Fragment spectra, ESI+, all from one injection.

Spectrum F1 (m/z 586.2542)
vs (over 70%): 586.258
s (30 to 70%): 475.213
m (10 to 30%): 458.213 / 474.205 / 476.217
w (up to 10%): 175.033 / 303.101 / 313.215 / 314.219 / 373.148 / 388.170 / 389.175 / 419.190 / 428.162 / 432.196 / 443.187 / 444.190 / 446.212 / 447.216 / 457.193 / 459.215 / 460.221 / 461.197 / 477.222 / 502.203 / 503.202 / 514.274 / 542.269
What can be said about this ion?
Unknown. tR 13.0 min.

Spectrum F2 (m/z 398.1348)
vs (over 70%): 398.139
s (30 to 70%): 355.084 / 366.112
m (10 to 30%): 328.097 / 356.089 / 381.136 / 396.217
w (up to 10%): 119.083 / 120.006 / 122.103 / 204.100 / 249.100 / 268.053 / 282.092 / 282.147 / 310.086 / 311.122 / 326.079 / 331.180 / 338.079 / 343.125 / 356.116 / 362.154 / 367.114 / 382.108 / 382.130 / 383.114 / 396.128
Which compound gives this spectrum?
Mass differences fit CH4O to 366.112. Tentative formulas, best first: C25H20NO4+ 0.38; C17H24N3O6S+ 0.11. tR 10.1 min.

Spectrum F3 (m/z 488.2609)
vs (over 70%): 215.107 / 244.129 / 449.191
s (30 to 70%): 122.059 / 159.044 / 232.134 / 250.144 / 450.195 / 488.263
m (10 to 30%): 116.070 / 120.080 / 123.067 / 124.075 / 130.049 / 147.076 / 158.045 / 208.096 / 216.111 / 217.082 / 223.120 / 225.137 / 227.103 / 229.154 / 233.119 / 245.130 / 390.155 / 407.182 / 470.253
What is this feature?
Mass differences fit H2O to 470.253. Low-mass fragments fit 116.070 C5H10NO2+. tR 5.4 min.

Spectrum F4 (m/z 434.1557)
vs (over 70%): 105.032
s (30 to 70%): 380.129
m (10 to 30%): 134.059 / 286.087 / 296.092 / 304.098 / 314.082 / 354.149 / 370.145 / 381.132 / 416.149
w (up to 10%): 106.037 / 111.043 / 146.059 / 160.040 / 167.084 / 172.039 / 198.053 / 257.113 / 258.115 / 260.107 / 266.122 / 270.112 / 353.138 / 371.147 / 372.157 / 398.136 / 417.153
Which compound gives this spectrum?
C25H24NO6+; most likely C25H23NO6 as [M+H]+. No structure assigned. Estimated probability 0.82. tR 8.2 min.
Fragment ions: 105.032 C7H5O+; 111.043 C6H7O2+; 134.059 C8H8NO+; 146.059 C9H8NO+; 160.040 C9H6NO2+; 167.084 C13H11+; 172.039 C10H6NO2+; 198.053 C12H8NO2+; 257.113 C16H17O3+; 260.107 C18H14NO+; 270.112 C16H16NO3+; 286.087 C19H12NO2+; 296.092 C17H14NO4+; 304.098 C19H14NO3+; 314.082 C20H12NO3+; 353.138 C21H21O5+ loss of C4H3NO; 354.149 C24H20NO2+ loss of CH4O4; 370.145 C24H20NO3+ loss of CH2O2 + H2O; 372.157 C24H22NO3+ loss of CH2O3; 380.129 C25H18NO3+ loss of 3 H2O; 398.136 C25H20NO4+ loss of 2 H2O; 416.149 C25H22NO5+ loss of H2O

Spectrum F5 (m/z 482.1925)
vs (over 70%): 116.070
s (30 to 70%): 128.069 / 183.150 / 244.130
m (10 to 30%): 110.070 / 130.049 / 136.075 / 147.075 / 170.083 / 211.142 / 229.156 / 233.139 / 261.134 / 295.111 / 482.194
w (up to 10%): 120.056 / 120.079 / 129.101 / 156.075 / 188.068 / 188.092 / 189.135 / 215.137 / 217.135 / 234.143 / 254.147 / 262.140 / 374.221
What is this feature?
Low-mass fragments fit 116.070 C5H10NO2+. Tentative formulas, best first: C18H32N3O12+ 0.08. tR 6.2 min.

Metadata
Organism or sample type: Photorhabdus or Xenorhabdus
Acquired on: impact
Preparation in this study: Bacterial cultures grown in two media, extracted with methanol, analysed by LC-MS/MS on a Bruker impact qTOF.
Material: bacterial culture extract
Extract: methanol
Method: Bruker impact qTOF LC-MS/MS
Project: PhotoXeno Thai screen
Tags: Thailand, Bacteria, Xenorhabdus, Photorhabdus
